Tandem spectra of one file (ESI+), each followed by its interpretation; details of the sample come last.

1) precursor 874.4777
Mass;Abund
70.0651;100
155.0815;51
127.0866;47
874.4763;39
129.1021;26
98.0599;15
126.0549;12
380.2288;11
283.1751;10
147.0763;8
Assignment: Likely formula C40H63N11O11 ([M+H]+, ion C40H64N11O11+). RT = 2.9 min.
Candidates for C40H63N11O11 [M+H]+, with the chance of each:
NCCCCC(NC(=O)CNC(=O)C1CCCN1C(=O)C1CCCN1C(=O)C1CCCN1C(=O)C1CCCN1C(=O)CN)C(=O)N1CCCC1C(=O)NC(CCC(N)=O)C(=O)O (in silico): 0.14
none of these: 0.86
Assigned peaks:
874.4763 = C40H64N11O11+ (precursor)
155.0815 = C7H11N2O2+
147.0763 = C5H11N2O3+
129.1021 = C6H13N2O+
127.0866 = C6H11N2O+
126.0549 = C6H8NO2+
98.0599 = C5H8NO+
70.0651 = C4H8N+

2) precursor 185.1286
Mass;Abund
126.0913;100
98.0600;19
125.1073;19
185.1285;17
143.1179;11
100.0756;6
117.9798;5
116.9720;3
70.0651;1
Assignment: [M+H]+ of C9H16N2O2, probably N-[3-(2-oxopyrrolidin-1-yl)propyl]acetamide, CC(=O)NCCCN1CCCC1=O. Class: Pyrrolidines. RT = 2.9 min.
Candidates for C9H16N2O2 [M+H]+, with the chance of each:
N-[3-(2-oxopyrrolidin-1-yl)propyl]acetamide, CC(=O)NCCCN1CCCC1=O: 0.77
none of these: 0.23
Assigned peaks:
185.1285 = C9H17N2O2+ (precursor)
143.1179 = C7H15N2O+ (C2H2O lost)
126.0913 = C7H12NO+ (*CCCN1CCCC1=O)
125.1073 = C7H13N2+ (C2H4O2 lost)
100.0756 = C5H10NO+ (C4H7NO lost)
98.0600 = C5H8NO+ (C4H9NO lost)

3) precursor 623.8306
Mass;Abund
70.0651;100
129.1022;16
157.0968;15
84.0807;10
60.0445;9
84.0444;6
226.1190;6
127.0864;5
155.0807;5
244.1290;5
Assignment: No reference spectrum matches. No formula scored well. By mass alone: 129.1022 C6H13N2O+, 84.0807 C5H10N+, 84.0444 C4H6NO+, 70.0651 C4H8N+, 60.0445 C2H6NO+. Commonly read as 70.0651 (proline immonium), though other structures fit. RT = 3.0 min

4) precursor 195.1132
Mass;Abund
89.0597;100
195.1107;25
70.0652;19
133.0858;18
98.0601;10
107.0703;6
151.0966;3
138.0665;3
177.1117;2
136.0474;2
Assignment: Best ion formula, uncertain: C10H15N2O2+. RT = 3.0 min.
Candidates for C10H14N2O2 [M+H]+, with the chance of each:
O=C1C2CCCN2C(=O)C2CCCN12: 0.17
none of these: 0.83
Assigned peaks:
195.1107 = C10H15N2O2+ (precursor)
98.0601 = C5H8NO+ (C5H7NO lost)
70.0652 = C4H8N+

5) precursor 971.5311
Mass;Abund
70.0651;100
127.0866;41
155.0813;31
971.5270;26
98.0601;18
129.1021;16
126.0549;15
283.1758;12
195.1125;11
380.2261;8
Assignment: Best ion formula, uncertain: C45H71N12O12+. Class: Polypeptides. RT = 3.1 min.
Candidates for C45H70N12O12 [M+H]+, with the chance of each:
NCCCCC(NC(=O)CNC(=O)C1CCCN1C(=O)C1CCCN1C(=O)C1CCCN1C(=O)C1CCCN1C(=O)C1CCCN1C(=O)CN)C(=O)N1CCCC1C(=O)NC(CCC(N)=O)C(=O)O (in silico): 0.11
none of these: 0.89
Assigned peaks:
971.5270 = C45H71N12O12+ (precursor)
195.1125 = C10H15N2O2+
155.0813 = C7H11N2O2+
129.1021 = C6H13N2O+
127.0866 = C6H11N2O+
126.0549 = C6H8NO2+
98.0601 = C5H8NO+
70.0651 = C4H8N+

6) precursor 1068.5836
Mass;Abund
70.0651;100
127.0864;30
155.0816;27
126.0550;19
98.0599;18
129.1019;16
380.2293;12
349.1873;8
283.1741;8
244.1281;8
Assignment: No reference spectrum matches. No formula scored well. By mass alone: 155.0816 C7H11N2O2+, 126.0550 C6H8NO2+, 70.0651 C4H8N+. Commonly read as 70.0651 (proline immonium), though other structures fit. RT = 3.1 min

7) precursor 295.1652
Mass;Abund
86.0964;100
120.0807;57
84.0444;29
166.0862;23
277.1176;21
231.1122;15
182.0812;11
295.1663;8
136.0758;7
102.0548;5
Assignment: [M+H]+ of C15H22N2O4; a weak lead is H-Leu-Tyr-OH, CC(C)CC(N)C(=O)NC(Cc1ccc(O)cc1)C(=O)O or something close to it. Class: Carboxylic acids and derivatives. RT = 3.2 min.
Candidates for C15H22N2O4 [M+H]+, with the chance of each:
H-Leu-Tyr-OH, CC(C)CC(N)C(=O)NC(Cc1ccc(O)cc1)C(=O)O: 0.55
Ile-Tyr, CCC(C)C(N)C(=O)NC(Cc1ccc(O)cc1)C(=O)O: 0.11
none of these: 0.34
Assigned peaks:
295.1663 = C15H23N2O4+ (precursor)
231.1122 = C13H15N2O2+ (C2H8O2 lost)
182.0812 = C9H12NO3+
166.0862 = C9H12NO2+
136.0758 = C8H10NO+
120.0807 = C8H10N+
102.0548 = C4H8NO2+
86.0964 = C5H12N+
84.0444 = C4H6NO+

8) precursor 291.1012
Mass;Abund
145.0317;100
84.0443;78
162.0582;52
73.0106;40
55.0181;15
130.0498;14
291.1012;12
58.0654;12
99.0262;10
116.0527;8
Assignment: [M+H]+ of C11H18N2O5S; best candidate, uncertain: CC=CSCC(NC(=O)CCC(N)C(=O)O)C(=O)O. Class: Carboxylic acids and derivatives. RT = 3.2 min.
Candidates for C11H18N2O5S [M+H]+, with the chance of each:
CC=CSCC(NC(=O)CCC(N)C(=O)O)C(=O)O: 0.66
none of these: 0.34
Assigned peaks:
291.1012 = C11H19N2O5S+ (precursor)
162.0582 = C6H12NO2S+
145.0317 = C6H9O2S+
130.0498 = C5H8NO3+
116.0527 = C5H10NS+
99.0262 = C5H7S+
84.0443 = C4H6NO+
73.0106 = C3H5S+
58.0654 = C3H8N+
55.0181 = C3H3O+

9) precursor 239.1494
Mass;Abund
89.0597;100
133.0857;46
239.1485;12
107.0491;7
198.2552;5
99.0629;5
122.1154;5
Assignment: [M+H]+ of C10H22O6; best candidate, uncertain: pentaethylene glycol, OCCOCCOCCOCCOCCO. RT = 3.4 min.
Candidates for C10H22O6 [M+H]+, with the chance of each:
pentaethylene glycol, OCCOCCOCCOCCOCCO: 0.66
none of these: 0.34
Assigned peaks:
239.1485 = C10H23O6+ (precursor)
133.0857 = C6H13O3+
107.0491 = C7H7O+
89.0597 = C4H9O2+

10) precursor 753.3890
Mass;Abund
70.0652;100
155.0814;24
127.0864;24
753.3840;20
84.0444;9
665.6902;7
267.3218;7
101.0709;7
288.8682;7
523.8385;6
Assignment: Likely formula C32H52N10O11 ([M+H]+, ion C32H53N10O11+). RT = 3.4 min.
Candidates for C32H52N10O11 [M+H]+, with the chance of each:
CC(C)CC(NC(=O)C1CCCN1C(=O)C1CCCN1C(=O)CN)C(=O)NCC(=O)NCC(=O)NC(CCC(N)=O)C(=O)NC(CCC(N)=O)C(=O)O (in silico): 0.09
CCC(C)C(NC(=O)C1CCCN1C(=O)C1CCCN1C(=O)CN)C(=O)NCC(=O)NCC(=O)NC(CCC(N)=O)C(=O)NC(CCC(N)=O)C(=O)O (in silico): 0.06
none of these: 0.85
Assigned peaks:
753.3840 = C32H53N10O11+ (precursor)
155.0814 = C7H11N2O2+
127.0864 = C6H11N2O+
101.0709 = C4H9N2O+
84.0444 = C4H6NO+
70.0652 = C4H8N+

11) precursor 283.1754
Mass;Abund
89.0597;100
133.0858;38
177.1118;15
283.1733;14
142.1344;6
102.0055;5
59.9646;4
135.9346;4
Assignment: [M+H]+ of C12H26O7, probably Hexaethylene glycol, OCCOCCOCCOCCOCCOCCO. Class: Organooxygen compounds. RT = 3.5 min.
Candidates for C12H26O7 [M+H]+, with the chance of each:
Hexaethylene glycol, OCCOCCOCCOCCOCCOCCO: 0.82
none of these: 0.18
Assigned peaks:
283.1733 = C12H27O7+ (precursor)
177.1118 = C8H17O4+ (*CCOCCOCCOCCO)
133.0858 = C6H13O3+ (*CCOCCOCCO)
89.0597 = C4H9O2+ (*CCOCCO)

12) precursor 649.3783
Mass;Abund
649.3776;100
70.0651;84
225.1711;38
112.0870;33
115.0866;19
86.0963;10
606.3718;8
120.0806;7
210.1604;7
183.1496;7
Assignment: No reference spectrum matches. No formula scored well. By mass alone: 120.0806 C8H10N+, 115.0866 C5H11N2O+, 86.0963 C5H12N+, 70.0651 C4H8N+. Commonly read as 70.0651 (proline immonium), though other structures fit. RT = 3.6 min

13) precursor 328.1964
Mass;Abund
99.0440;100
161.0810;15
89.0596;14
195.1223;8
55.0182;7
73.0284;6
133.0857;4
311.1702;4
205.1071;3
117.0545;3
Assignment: [M+NH4]+ of C13H26O8; best candidate, uncertain: O=C(O)CCOCCOCCOCCOCCOCCO. Class: Carboxylic acids and derivatives. RT = 3.7 min.
Candidates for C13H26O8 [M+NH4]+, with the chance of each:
O=C(O)CCOCCOCCOCCOCCOCCO: 0.58
none of these: 0.42
Assigned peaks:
311.1702 = C13H27O8+ (NH3 lost)
195.1223 = C8H19O5+
161.0810 = C7H13O4+
133.0857 = C6H13O3+
99.0440 = C5H7O2+
89.0596 = C4H9O2+
73.0284 = C3H5O2+
55.0182 = C3H3O+

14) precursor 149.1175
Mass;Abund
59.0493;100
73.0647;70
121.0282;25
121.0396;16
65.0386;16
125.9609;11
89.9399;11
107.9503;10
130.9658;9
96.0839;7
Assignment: Likely formula C7H16O3 ([M+H]+, ion C7H17O3+). RT = 3.8 min.
Assigned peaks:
73.0647 = C4H9O+ (C3H8O2 lost)
65.0386 = C5H5+ (C2H12O3 lost)
59.0493 = C3H7O+ (C4H10O2 lost)

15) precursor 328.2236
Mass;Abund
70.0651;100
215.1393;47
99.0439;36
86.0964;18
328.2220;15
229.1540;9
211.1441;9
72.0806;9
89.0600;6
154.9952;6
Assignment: Likely formula C16H29N3O4 ([M+H]+, ion C16H30N3O4+). RT = 3.8 min.
Candidates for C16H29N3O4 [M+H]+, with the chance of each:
Ile-Pro-Val, CCC(C)C(N)C(=O)N1CCCC1C(=O)NC(C(=O)O)C(C)C: 0.13
none of these: 0.87
Assigned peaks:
328.2220 = C16H30N3O4+ (precursor)
229.1540 = C11H21N2O3+ (C5H9NO lost)
215.1393 = C10H19N2O3+
211.1441 = C11H19N2O2+
99.0439 = C5H7O2+
86.0964 = C5H12N+
72.0806 = C4H10N+
70.0651 = C4H8N+

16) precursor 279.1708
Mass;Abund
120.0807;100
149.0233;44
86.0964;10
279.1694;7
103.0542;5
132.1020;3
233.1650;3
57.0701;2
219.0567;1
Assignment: [M+H]+ of C15H22N2O3; a weak lead is H-Ile-Phe, CCC(C)C(N)C(=O)NC(Cc1ccccc1)C(=O)O or something close to it. Class: Carboxylic acids and derivatives. RT = 3.8 min.
Candidates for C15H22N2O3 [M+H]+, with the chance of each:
H-Leu-Phe-OH, CC(C)CC(N)C(=O)NC(Cc1ccccc1)C(=O)O: 0.12
H-Phe-Leu-OH, CC(C)CC(NC(=O)C(N)Cc1ccccc1)C(=O)O: 0.06
H-Ile-Phe, CCC(C)C(N)C(=O)NC(Cc1ccccc1)C(=O)O: 0.05
Phenylalanylisoleucine, CCC(C)C(NC(=O)C(N)Cc1ccccc1)C(=O)O: 0.03
none of these: 0.74
Assigned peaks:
279.1694 = C15H23N2O3+ (precursor)
149.0233 = C8H5O3+
120.0807 = C8H10N+
103.0542 = C8H7+
86.0964 = C5H12N+

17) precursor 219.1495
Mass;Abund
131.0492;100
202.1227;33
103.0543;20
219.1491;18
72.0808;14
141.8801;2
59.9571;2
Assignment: [M+H]+ of C13H18N2O; best candidate, uncertain: Cinnamoyl putrescin, NCCCCNC(=O)C=Cc1ccccc1. Class: Cinnamic acids and derivatives. RT = 3.9 min.
Candidates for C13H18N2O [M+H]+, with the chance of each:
Cinnamoyl putrescin, NCCCCNC(=O)C=Cc1ccccc1: 0.67
none of these: 0.33
Assigned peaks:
219.1491 = C13H19N2O+ (precursor)
202.1227 = C13H16NO+ (NH3 lost)
131.0492 = C9H7O+ (C4H12N2 lost)
103.0543 = C8H7+
72.0808 = C4H10N+

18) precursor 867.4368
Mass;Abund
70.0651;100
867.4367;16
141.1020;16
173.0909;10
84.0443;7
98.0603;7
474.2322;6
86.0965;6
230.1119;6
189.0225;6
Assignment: Likely formula C41H58N10O11 ([M+H]+, ion C41H59N10O11+). RT = 3.9 min.
Assigned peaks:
867.4367 = C41H59N10O11+ (precursor)
141.1020 = C7H13N2O+
98.0603 = C5H8NO+
86.0965 = C5H12N+
84.0443 = C4H6NO+
70.0651 = C4H8N+

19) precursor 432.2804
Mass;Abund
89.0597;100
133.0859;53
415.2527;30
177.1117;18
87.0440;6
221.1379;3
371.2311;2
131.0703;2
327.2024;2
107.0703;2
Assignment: [M+NH4]+ of C18H38O10, probably Nonaethylene glycol, OCCOCCOCCOCCOCCOCCOCCOCCOCCO. Class: Organooxygen compounds. RT = 3.9 min.
Candidates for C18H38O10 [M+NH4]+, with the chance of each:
Nonaethylene glycol, OCCOCCOCCOCCOCCOCCOCCOCCOCCO: 0.88
none of these: 0.12
Assigned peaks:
415.2527 = C18H39O10+ (NH3 lost)
177.1117 = C8H17O4+ (*CCOCCOCCOCCO)
133.0859 = C6H13O3+ (*CCOCCOCCO)
89.0597 = C4H9O2+ (*CCOCCO)
87.0440 = C4H7O2+

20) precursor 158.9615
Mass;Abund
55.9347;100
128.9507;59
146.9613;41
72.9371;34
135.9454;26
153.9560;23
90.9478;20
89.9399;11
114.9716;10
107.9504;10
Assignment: Reads as inorganic or metal-containing ion. RT = 4.0 min

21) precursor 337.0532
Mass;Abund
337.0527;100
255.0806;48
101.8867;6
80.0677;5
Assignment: Best ion formula, uncertain: C19H13O4S+. A better scan would help confirm this. RT = 4.0 min.
Candidates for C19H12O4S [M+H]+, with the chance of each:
O=S1(=O)OC2(c3ccccc3Oc3ccccc32)c2ccccc21: 0.24
none of these: 0.76
Assigned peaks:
337.0527 = C19H13O4S+ (precursor)
255.0806 = C19H11O+ (H2O3S lost)

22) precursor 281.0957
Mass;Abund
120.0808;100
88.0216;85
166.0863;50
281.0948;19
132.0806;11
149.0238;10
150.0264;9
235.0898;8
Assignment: Likely 3-phenyl-2-(1,3-thiazolidine-4-carbonylamino)propanoic acid, O=C(O)C(Cc1ccccc1)NC(=O)C1CSCN1 or a close isomer (C13H16N2O3S, [M+H]+). Class: Carboxylic acids and derivatives. RT = 4.1 min.
Candidates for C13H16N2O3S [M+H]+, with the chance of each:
3-phenyl-2-(1,3-thiazolidine-4-carbonylamino)propanoic acid, O=C(O)C(Cc1ccccc1)NC(=O)C1CSCN1: 0.70
none of these: 0.30
Assigned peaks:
281.0948 = C13H17N2O3S+ (precursor)
235.0898 = C12H15N2OS+ (CH2O2 lost)
166.0863 = C9H12NO2+
149.0238 = C8H5O3+
132.0806 = C9H10N+
120.0808 = C8H10N+
88.0216 = C3H6NS+

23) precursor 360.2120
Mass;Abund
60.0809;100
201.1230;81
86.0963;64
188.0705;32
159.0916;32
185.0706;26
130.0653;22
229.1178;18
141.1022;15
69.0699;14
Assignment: Likely formula C16H29N3O6 ([M+H]+, ion C16H30N3O6+). A better scan would help confirm this. RT = 4.1 min.
Candidates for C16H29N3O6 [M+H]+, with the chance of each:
Asp-Ile-Ile, CCC(C)C(NC(=O)C(NC(=O)C(N)CC(=O)O)C(C)CC)C(=O)O: 0.08
Asp-Leu-Ile, CCC(C)C(NC(=O)C(CC(C)C)NC(=O)C(N)CC(=O)O)C(=O)O: 0.05
Asp-Leu-Leu, CC(C)CC(NC(=O)C(CC(C)C)NC(=O)C(N)CC(=O)O)C(=O)O: 0.05
Asp-Ile-Leu, CCC(C)C(NC(=O)C(N)CC(=O)O)C(=O)NC(CC(C)C)C(=O)O: 0.05
none of these: 0.77
Assigned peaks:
229.1178 = C10H17N2O4+
201.1230 = C9H17N2O3+
188.0705 = C11H10NO2+
185.0706 = C11H9N2O+
159.0916 = C10H11N2+
141.1022 = C7H13N2O+
130.0653 = C9H8N+
86.0963 = C5H12N+
69.0699 = C5H9+
60.0809 = C3H10N+

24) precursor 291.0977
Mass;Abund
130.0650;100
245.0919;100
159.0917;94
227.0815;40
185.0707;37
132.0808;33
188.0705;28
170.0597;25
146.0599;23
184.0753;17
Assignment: [M+H]+ of C14H14N2O5; best candidate, uncertain: Malonyltryptophan, O=C(O)CC(=O)NC(Cc1c[nH]c2ccccc12)C(=O)O. RT = 4.1 min.
Candidates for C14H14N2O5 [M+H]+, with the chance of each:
Malonyltryptophan, O=C(O)CC(=O)NC(Cc1c[nH]c2ccccc12)C(=O)O: 0.68
none of these: 0.32
Assigned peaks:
245.0919 = C13H13N2O3+ (CH2O2 lost)
227.0815 = C13H11N2O2+ (CH2O2 + H2O lost)
188.0705 = C11H10NO2+
185.0707 = C11H9N2O+
184.0753 = C12H10NO+
170.0597 = C11H8NO+
159.0917 = C10H11N2+
146.0599 = C9H8NO+
132.0808 = C9H10N+
130.0650 = C9H8N+

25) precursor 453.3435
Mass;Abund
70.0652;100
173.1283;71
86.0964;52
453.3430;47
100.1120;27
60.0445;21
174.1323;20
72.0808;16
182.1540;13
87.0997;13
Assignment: [M+H]+ of C24H44N4O4; best candidate, uncertain: O=C1CCCCC(=O)NCCCCCCNC(=O)CCCCC(=O)NCCCCCCN1. Class: Lactams. A better scan would help confirm this. RT = 4.2 min.
Candidates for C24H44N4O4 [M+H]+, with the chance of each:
O=C1CCCCC(=O)NCCCCCCNC(=O)CCCCC(=O)NCCCCCCN1: 0.57
O=C1CCCCCNC(=O)CCCCCNC(=O)CCCCCNC(=O)CCCCCN1: 0.03
none of these: 0.40
Assigned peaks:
453.3430 = C24H45N4O4+ (precursor)
182.1540 = C11H20NO+
173.1283 = C8H17N2O2+
100.1120 = C6H14N+
86.0964 = C5H12N+
72.0808 = C4H10N+
70.0652 = C4H8N+
60.0445 = C2H6NO+

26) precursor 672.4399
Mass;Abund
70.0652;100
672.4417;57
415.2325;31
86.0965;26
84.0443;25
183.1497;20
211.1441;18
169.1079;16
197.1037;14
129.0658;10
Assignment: Best ion formula, uncertain: C30H58N9O8+. RT = 4.3 min.
Assigned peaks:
672.4417 = C30H58N9O8+ (precursor)
415.2325 = C21H35O8+
211.1441 = C11H19N2O2+
197.1037 = C8H13N4O2+
183.1497 = C10H19N2O+
169.1079 = C7H13N4O+
129.0658 = C5H9N2O2+
86.0965 = C5H12N+
84.0443 = C4H6NO+
70.0652 = C4H8N+

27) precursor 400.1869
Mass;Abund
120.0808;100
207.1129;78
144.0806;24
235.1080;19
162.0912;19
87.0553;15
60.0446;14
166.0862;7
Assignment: Likely Ser-Phe-Phe, NC(CO)C(=O)NC(Cc1ccccc1)C(=O)NC(Cc1ccccc1)C(=O)O or a close isomer (C21H25N3O5, [M+H]+). RT = 4.3 min.
Candidates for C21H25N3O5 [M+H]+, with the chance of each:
Ser-Phe-Phe, NC(CO)C(=O)NC(Cc1ccccc1)C(=O)NC(Cc1ccccc1)C(=O)O: 0.78
none of these: 0.22
Assigned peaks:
235.1080 = C12H15N2O3+
207.1129 = C11H15N2O2+
166.0862 = C9H12NO2+
162.0912 = C10H12NO+
144.0806 = C10H10N+
120.0808 = C8H10N+
87.0553 = C3H7N2O+
60.0446 = C2H6NO+

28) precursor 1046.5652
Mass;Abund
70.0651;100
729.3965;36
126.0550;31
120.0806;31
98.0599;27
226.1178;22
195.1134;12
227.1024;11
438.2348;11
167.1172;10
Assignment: Best ion formula, uncertain: C44H88NO26+. This ion alone may not settle the call. RT = 4.4 min.
Assigned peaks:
438.2348 = C19H36NO10+
126.0550 = C6H8NO2+
120.0806 = C8H10N+
98.0599 = C5H8NO+
70.0651 = C4H8N+

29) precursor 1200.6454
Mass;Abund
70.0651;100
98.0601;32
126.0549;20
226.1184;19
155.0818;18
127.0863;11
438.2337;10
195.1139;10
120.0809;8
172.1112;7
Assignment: Best ion formula, uncertain: C59H86N13O14+. RT = 4.4 min.
Assigned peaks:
226.1184 = C10H16N3O3+
172.1112 = C12H14N+
155.0818 = C7H11N2O2+
127.0863 = C6H11N2O+
126.0549 = C6H8NO2+
120.0809 = C8H10N+
98.0601 = C5H8NO+
70.0651 = C4H8N+

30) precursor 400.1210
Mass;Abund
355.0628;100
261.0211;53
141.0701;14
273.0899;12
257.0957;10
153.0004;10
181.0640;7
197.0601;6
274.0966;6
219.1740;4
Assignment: Best ion formula, uncertain: C21H22NO5S+. RT = 4.4 min.
Assigned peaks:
355.0628 = C19H15O5S+ (C2H7N lost)
273.0899 = C19H13O2+
261.0211 = C13H9O4S+
257.0957 = C19H13O+
197.0601 = C13H9O2+
181.0640 = C13H9O+
153.0004 = C7H5O2S+
141.0701 = C11H9+

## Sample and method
Organism or sample type: Homo sapiens
Mass spectrometer: Q Exactive
Clinical group: cystic fibrosis
Project: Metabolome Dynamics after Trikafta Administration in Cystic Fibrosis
Tags: Cystic fibrosis, TRIKAFTA
MassIVE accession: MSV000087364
